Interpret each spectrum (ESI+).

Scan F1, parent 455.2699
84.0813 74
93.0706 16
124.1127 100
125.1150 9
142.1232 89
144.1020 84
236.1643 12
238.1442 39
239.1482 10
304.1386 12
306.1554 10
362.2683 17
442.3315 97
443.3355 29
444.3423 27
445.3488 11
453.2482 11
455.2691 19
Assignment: Small ions: 144.1020 C7H14NO2+, 142.1232 C8H16NO+, 124.1127 C8H14N+, 93.0706 C7H9+, 84.0813 C5H10N+. Possible markers: 84.0813 (lysine or pipecolate immonium). RT = 270 s

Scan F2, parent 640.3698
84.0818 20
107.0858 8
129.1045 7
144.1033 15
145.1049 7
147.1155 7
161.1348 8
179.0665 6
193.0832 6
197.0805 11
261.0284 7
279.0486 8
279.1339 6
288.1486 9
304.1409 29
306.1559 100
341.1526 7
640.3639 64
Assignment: Small ions: 107.0858 C8H11+. RT = 271 s

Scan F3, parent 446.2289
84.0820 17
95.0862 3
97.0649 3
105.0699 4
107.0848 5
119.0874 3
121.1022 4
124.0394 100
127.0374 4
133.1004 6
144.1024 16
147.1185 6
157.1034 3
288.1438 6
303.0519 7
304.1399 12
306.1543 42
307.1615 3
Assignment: Small ions: 144.1024 C7H14NO2+, 124.0394 C6H6NO2+. RT = 272 s

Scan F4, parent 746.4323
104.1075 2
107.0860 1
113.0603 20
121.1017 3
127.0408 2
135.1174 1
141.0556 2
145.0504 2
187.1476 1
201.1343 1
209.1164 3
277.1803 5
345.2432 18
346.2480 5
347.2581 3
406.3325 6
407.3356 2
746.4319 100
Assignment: Small ions: 141.0556 C7H9O3+, 135.1174 C10H15+, 121.1017 C9H13+, 113.0603 C6H9O2+, 107.0860 C8H11+, 104.1075 C5H14NO+. RT = 273 s

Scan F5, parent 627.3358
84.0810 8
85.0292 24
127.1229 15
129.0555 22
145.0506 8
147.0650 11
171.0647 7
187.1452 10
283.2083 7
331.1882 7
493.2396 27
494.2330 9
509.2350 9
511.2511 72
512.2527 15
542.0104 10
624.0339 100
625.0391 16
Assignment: Small ions: 129.0555 C6H9O3+, 127.1229 C7H15N2+, 85.0292 C4H5O2+, 84.0810 C5H10N+. RT = 273 s

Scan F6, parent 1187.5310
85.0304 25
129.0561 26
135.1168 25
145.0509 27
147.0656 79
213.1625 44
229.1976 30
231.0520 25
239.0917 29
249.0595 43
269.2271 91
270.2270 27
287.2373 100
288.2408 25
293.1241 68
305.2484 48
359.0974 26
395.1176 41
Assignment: Small ions: 147.0656 C6H11O4+, 135.1168 C10H15+. RT = 274 s

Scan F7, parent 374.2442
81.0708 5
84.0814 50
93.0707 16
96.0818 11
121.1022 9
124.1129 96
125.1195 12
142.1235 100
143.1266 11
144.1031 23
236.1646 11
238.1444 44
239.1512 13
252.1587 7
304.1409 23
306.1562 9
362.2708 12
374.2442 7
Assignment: Small ions: 142.1235 C8H16NO+, 124.1129 C8H14N+, 93.0707 C7H9+, 84.0814 C5H10N+. Possible markers: 84.0814 (lysine or pipecolate immonium). Candidate ion formulas, none certain: C21H32N3O3+ 0.46. RT = 278 s

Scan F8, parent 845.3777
145.0498 4 C6H9O4+
227.1788 4
246.1349 4
279.0414 3
301.2183 9
363.0918 50
364.0937 6
365.1098 17 C14H21O11+
366.1103 4
422.2368 10
468.2127 20
505.2782 10 C26H42NaO8+
683.3298 13 C34H51O14+ loss of C4H11NaO5
684.3273 5
797.3646 7
808.4092 15
809.4037 6
845.3794 100 precursor
Assignment: Best ion formula, uncertain: C38H62NaO19+. RT = 279 s

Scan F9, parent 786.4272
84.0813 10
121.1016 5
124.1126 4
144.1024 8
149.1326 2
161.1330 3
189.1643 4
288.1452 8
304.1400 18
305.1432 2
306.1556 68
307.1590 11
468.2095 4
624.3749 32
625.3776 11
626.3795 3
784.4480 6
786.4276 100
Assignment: Neutral losses: C6H10O5 to 624.3749. Small ions: 144.1024 C7H14NO2+, 124.1126 C8H14N+, 121.1016 C9H13+, 84.0813 C5H10N+. RT = 280 s

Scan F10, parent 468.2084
84.0816 52 C5H10N+
85.0300 5
85.0849 4
127.0391 2 C6H7O3+
129.0543 3 C6H9O3+
144.1027 24 C7H14NO2+
145.0499 2
145.1044 3
147.0656 2 C6H11O4+
270.1341 3 C13H20NO5+ loss of C6H14O7
288.1435 6
289.1457 1
306.1548 7 C13H24NO7+ loss of C6H10O5
432.1848 5
450.1976 25 C19H32NO11+ loss of H2O
451.2042 5 C19H33NO11+•
452.2024 1
468.2078 100 precursor
Assignment: Best ion formula, uncertain: C19H34NO12+. RT = 280 s

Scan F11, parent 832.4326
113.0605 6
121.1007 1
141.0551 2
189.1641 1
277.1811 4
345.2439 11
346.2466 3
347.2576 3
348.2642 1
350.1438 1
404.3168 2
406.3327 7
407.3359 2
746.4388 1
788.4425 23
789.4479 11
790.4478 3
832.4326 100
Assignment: Neutral losses: CO2 to 788.4425. Small ions: 141.0551 C7H9O3+, 113.0605 C6H9O2+. RT = 280 s

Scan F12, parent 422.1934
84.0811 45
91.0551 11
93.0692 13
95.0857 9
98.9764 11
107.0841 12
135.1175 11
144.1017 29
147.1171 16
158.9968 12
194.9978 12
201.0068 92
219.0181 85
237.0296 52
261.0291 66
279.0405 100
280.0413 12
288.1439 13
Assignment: Small ions: 147.1171 C11H15+, 135.1175 C10H15+, 95.0857 C7H11+, 91.0551 C7H7+, 84.0811 C5H10N+. Possible markers: 84.0811 (lysine or pipecolate immonium). RT = 281 s

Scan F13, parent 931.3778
145.0496 4 C6H9O4+
301.2175 3 C20H29O2+
321.0508 4
389.0413 4
405.1018 16 C14H22NaO12+
407.1170 19 C14H24NaO12+
449.0921 23
450.0973 4
451.1066 60 C15H24NaO14+
452.1101 10
467.0716 8
521.2704 4
725.3358 6 C34H54NaO15+
769.3253 29 C35H54NaO17+ loss of C6H10O5
770.3294 11
887.3871 8 C40H64NaO20+ loss of CO2
888.3905 4
931.3782 100 precursor
Assignment: Best ion formula, uncertain: C41H64NaO22+. RT = 283 s

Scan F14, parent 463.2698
93.0706 50 C7H9+
95.0862 47 C7H11+
97.0286 57 C5H5O2+
105.0704 45 C8H9+
107.0857 67 C8H11+
109.1016 44 C8H13+
119.0860 100 C9H11+
121.1014 93 C9H13+
133.1019 54 C10H13+
135.1181 41 C10H15+
145.1017 59 C11H13+
147.1164 57 C11H15+
159.1174 87 C12H15+
161.1324 67 C12H17+
173.1333 74 C13H17+
189.1645 83 C14H21+
255.2120 52 C19H27+
283.2073 50 C20H27O+ loss of C6H12O6
Assignment: Best ion formula, uncertain: C26H39O7+. RT = 283 s

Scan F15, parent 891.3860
97.0295 21 C5H5O2+
121.1011 23 C9H13+
127.0398 44 C6H7O3+
145.0500 33 C6H9O4+
159.1173 21 C12H15+
161.1331 24 C12H17+
187.1496 17
189.1646 56 C14H21+
231.0503 27 C9H11O7+
249.0616 20 C9H13O8+
255.2129 48
265.1949 19 C20H25+
283.2065 100 C20H27O+
284.2107 23
301.2166 42 C20H29O2+
445.2596 75 C26H37O6+
446.2640 24
463.2714 39 C26H39O7+
Assignment: [M+H]+ of C41H62O21; a weak lead is C=C1CC23CCC4C(C)(C(=O)OC5OC(COC(=O)CC(=O)O)C(O)C(O)C5O)CCCC4(C)C2CCC1(OC1OC(CO)C(O)C(O)C1OC1OC(CO)C(O)C(O)C1O)C3 or something close to it. Class: Prenol lipids. RT = 284 s.
Candidates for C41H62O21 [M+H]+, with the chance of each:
  C=C1CC23CCC4C(C)(C(=O)OC5OC(COC(=O)CC(=O)O)C(O)C(O)C5O)CCCC4(C)C2CCC1(OC1OC(CO)C(O)C(O)C1OC1OC(CO)C(O)C(O)C1O)C3, p=0.18
  C=C1CC23CCC4C(C)(C(=O)OC5OC(CO)C(O)C(O)C5O)CCCC4(C)C2CCC1(OC1OC(CO)C(O)C(O)C1OC1OC(COC(=O)CC(=O)O)C(O)C(O)C1O)C3, p=0.08
  something else, p=0.74

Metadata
Study organism: Homo sapiens
Mass spectrometer: maXis
Run details: material: green.pepper; method: C18 RP-UHPLC, positive polarity, Bruker maXis Impact; extract: ethanol
Title: CIAO C18-LC-MS/MS Positive Polarity
